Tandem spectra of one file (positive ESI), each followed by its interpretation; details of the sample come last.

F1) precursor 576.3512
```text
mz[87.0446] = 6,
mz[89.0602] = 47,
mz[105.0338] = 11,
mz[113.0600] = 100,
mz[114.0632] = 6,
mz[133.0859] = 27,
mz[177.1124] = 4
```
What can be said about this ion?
Fragments with one fitting formula: 113.0600 C6H9O2+, 89.0602 C4H9O2+, 87.0446 C4H7O2+. Possible markers: 89.0602 (polyethylene glycol unit). Retention 15.5 min.

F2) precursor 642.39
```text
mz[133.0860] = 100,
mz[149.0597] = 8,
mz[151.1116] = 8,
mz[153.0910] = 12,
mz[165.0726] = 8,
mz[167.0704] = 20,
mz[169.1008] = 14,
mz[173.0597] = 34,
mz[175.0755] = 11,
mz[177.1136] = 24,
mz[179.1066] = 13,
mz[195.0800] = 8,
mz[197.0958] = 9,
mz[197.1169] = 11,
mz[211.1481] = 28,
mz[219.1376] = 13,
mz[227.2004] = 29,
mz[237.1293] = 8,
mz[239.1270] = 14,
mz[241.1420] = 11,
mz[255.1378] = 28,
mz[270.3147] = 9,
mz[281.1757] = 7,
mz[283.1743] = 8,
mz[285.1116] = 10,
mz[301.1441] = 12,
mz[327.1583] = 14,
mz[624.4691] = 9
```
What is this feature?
Unassigned. Retention 15.5 min.

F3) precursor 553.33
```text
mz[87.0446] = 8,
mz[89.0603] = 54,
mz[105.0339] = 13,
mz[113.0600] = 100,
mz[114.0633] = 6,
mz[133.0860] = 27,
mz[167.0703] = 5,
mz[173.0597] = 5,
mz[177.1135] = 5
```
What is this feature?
Fragments with one fitting formula: 113.0600 C6H9O2+, 89.0603 C4H9O2+, 87.0446 C4H7O2+. Possible markers: 89.0603 (polyethylene glycol unit). Retention 15.5 min.

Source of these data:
Species: Theonella swinhoei
Instrument: Q Exactive
Preparation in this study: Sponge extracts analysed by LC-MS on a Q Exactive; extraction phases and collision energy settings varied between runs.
Dataset: Theonella swinhoei (white chemotype)
